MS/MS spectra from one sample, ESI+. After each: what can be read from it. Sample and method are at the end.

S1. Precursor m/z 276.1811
(84.082, 4)
(85.030, 100) "C4H5O2+ (C9H21NO3 lost)"
(91.057, 8) "C7H7+ (C6H19NO5 lost)"
(103.042, 10)
(107.078, 10)
(115.954, 10)
(119.003, 14)
(124.082, 9)
(136.062, 9) "C4H10NO4+ (C9H16O lost)"
(142.938, 10)
(153.006, 11)
(154.941, 9)
(171.034, 10)
(187.994, 8)
(203.001, 10)
(207.994, 11)
(208.978, 13)
(234.923, 7)
(276.182, 27) "C13H26NO5+ precursor"
ID: Likely formula C13H25NO5 ([M+H]+, ion C13H26NO5+). This scan alone may not settle the call. RT = 43 s

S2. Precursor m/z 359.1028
(82.068, 5) "C5H8N+"
(84.081, 17) "C5H10N+"
(86.061, 4) "C4H8NO+"
(88.023, 4) "C3H6NS+"
(97.031, 15) "C5H5O2+"
(98.987, 7)
(99.054, 6)
(109.051, 3)
(113.068, 4)
(114.042, 6)
(116.989, 6)
(119.038, 9)
(120.035, 4)
(120.081, 6) "C8H10N+"
(132.048, 11) "C5H10NOS+"
(136.064, 100)
(137.046, 8)
(137.061, 8) "C8H9O2+"
(141.050, 4)
(142.087, 10) "C7H12NO2+"
(153.039, 4)
(157.113, 6)
(171.921, 4)
(175.057, 4) "C6H11N2O2S+ (C5H13O5P lost)"
(183.044, 5)
(184.097, 4)
(185.040, 4)
(191.987, 4)
(204.032, 7)
(211.048, 5)
(214.146, 4)
(222.984, 5)
(229.163, 4)
(243.118, 3)
(261.129, 10) "C11H21N2O3S+ (H3PO4 lost)"
(262.133, 4)
ID: Likely formula C11H23N2O7PS ([M+H]+, ion C11H24N2O7PS+). This scan alone may not settle the call. RT = 44 s.
Structure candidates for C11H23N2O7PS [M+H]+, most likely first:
- Phosphopantetheine, CC(C)(COP(=O)(O)O)C(O)C(=O)NCCC(=O)NCCS 37%
- CC(C)(CO)C(OP(=O)(O)O)C(=O)NCCC(=O)NCCS 8%
- 4'-Phosphopantetheine, CC(C)(COO[PH](=O)O)C(O)C(=O)NCCC(=O)NCCS 4%
- other 51%

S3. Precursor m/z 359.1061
(79.057, 13) "C6H7+"
(81.034, 16) "C5H5O+"
(86.098, 16) "C5H12N+"
(89.025, 11) "C3H5O3+"
(94.041, 14)
(97.029, 20) "C5H5O2+"
(113.061, 12) "C6H9O2+"
(114.037, 12) "C5H8NS+"
(119.035, 12) "C4H7O4+"
(120.086, 20) "C5H14NS+"
(122.991, 13)
(124.076, 28) "C7H10NO+"
(132.045, 16) "C8H6NO+"
(133.055, 16)
(136.063, 100) "C4H10NO4+"
(137.041, 10)
(137.072, 10) "C7H9N2O+"
(142.087, 40) "C7H12NO2+"
(152.059, 17)
(164.947, 18)
(168.091, 12)
(175.049, 12)
(176.015, 12)
(181.976, 11)
(184.096, 13)
(210.049, 20)
(211.096, 12)
(240.055, 20)
(243.122, 25)
(256.948, 12)
(260.986, 12)
(261.128, 73) "C11H21N2O3S+ (H3PO4 lost)"
(262.134, 11)
(262.893, 11)
(265.983, 14)
(357.259, 13)
ID: Likely formula C11H23N2O7PS ([M+H]+, ion C11H24N2O7PS+). RT = 46 s.
Structure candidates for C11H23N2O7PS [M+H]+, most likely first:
- Phosphopantetheine, CC(C)(COP(=O)(O)O)C(O)C(=O)NCCC(=O)NCCS 46%
- other 54%

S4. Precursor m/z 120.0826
(77.040, 7) "C6H5+ (C2H5N lost)"
(79.057, 3)
(80.052, 2)
(91.056, 15) "C7H7+ (CH3N lost)"
(92.060, 1)
(93.072, 11) "C7H9+ (HCN lost)"
(94.074, 2)
(95.051, 13)
(103.056, 100) "C8H7+ (NH3 lost)"
(103.944, 1)
(104.060, 9)
(105.047, 20)
(106.047, 2)
(120.082, 66) "C8H10N+ precursor"
ID: Tentative composition C8H10N+. This scan alone may not settle the call. RT = 47 s

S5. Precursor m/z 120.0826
(77.038, 2)
(79.908, 1)
(80.052, 3)
(90.950, 1)
(91.056, 20) "C7H7+ (CH3N lost)"
(93.072, 9) "C7H9+ (HCN lost)"
(95.051, 15)
(103.032, 1)
(103.056, 100) "C8H7+ (NH3 lost)"
(104.060, 3)
(105.046, 15)
(118.065, 4)
(120.083, 59) "C8H10N+ precursor"
ID: Tentative composition C8H10N+. This scan alone may not settle the call. RT = 48 s

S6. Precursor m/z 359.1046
(78.039, 10) "C2H8NS+"
(83.051, 8) "C5H7O+"
(95.049, 27) "C6H7O+"
(98.026, 17) "C4H4NO2+"
(98.987, 18)
(103.055, 10) "C8H7+"
(111.066, 11)
(113.061, 21) "C6H9O2+"
(114.036, 8)
(114.090, 11)
(120.082, 31) "C8H10N+"
(124.077, 24) "C7H10NO+"
(126.986, 10) "C5H3O2S+"
(130.082, 9)
(132.050, 31) "C5H10NOS+"
(132.078, 11)
(136.061, 18) "C4H10NO4+"
(137.048, 27)
(138.056, 8) "C7H8NO2+"
(142.091, 23)
(159.063, 8)
(165.046, 10)
(175.058, 9) "C11H11S+ (H13N2O7P lost)"
(180.968, 7) "C2H2N2O6P+ (C9H22OS lost)"
(196.944, 8) "C2H2N2O5PS+ (C9H22O2 lost)"
(200.967, 8)
(210.911, 12)
(212.949, 8)
(218.001, 8)
(229.154, 9)
(230.144, 9)
(230.925, 8)
(234.028, 8)
(261.130, 100) "C11H21N2O3S+ (H3PO4 lost)"
(262.138, 15)
(287.961, 8)
ID: Likely formula C11H23N2O7PS ([M+H]+, ion C11H24N2O7PS+). RT = 48 s.
Structure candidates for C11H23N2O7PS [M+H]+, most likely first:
- Phosphopantetheine, CC(C)(COP(=O)(O)O)C(O)C(=O)NCCC(=O)NCCS 46%
- CC(C)(CO)C(OP(=O)(O)O)C(=O)NCCC(=O)NCCS 9%
- 4'-Phosphopantetheine, CC(C)(COO[PH](=O)O)C(O)C(=O)NCCC(=O)NCCS 5%
- other 40%

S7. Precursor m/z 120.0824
(77.009, 1)
(77.041, 2)
(79.055, 2)
(80.052, 2)
(83.959, 1)
(91.056, 20) "C7H7+ (CH3N lost)"
(92.059, 1)
(93.072, 12) "C7H9+ (HCN lost)"
(95.050, 6)
(102.047, 2)
(103.056, 100) "C8H7+ (NH3 lost)"
(104.060, 5)
(105.047, 25)
(106.048, 2)
(120.082, 67) "C8H10N+ precursor"
ID: Tentative composition C8H10N+. This scan alone may not settle the call. RT = 49 s

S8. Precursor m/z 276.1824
(84.084, 7)
(85.030, 100) "C4H5O2+ (C9H21NO3 lost)"
(97.941, 6)
(98.982, 5)
(108.080, 3)
(110.069, 5)
(116.986, 7)
(118.069, 5)
(121.064, 6)
(127.050, 6)
(130.069, 7)
(130.983, 4)
(133.032, 6) "C8H5O2+ (C5H21NO3 lost)"
(134.070, 5)
(136.064, 6)
(137.043, 4)
(144.107, 6)
(145.049, 6) "C6H9O4+ (C7H17NO lost)"
(146.017, 7)
(159.072, 9)
(164.989, 4)
(171.022, 4)
(175.028, 3)
(181.006, 5)
(190.959, 4)
(199.995, 6)
(216.977, 5)
(248.993, 10)
(276.180, 15)
ID: Tentative composition C13H26NO5+. RT = 51 s

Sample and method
Organism: Mus musculus
Instrument: maXis
Preparation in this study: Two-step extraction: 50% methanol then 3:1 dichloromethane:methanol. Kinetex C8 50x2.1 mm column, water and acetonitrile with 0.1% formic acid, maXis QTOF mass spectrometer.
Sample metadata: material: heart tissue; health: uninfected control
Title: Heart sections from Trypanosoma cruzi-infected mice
